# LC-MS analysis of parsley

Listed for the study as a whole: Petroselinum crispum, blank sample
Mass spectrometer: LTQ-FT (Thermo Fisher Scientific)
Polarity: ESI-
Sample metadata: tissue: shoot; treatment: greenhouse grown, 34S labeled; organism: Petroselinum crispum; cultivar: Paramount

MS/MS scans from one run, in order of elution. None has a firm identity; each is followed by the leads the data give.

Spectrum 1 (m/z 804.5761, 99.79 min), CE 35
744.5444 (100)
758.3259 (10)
The ion is C43H83NO10P-. Much of the strong signal is not assigned to this ion.

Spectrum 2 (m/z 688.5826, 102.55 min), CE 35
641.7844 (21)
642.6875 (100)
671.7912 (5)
Reads as inorganic or metal-containing ion.

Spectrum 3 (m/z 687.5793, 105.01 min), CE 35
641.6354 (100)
Reads as inorganic or metal-containing ion. A better scan would help confirm this.
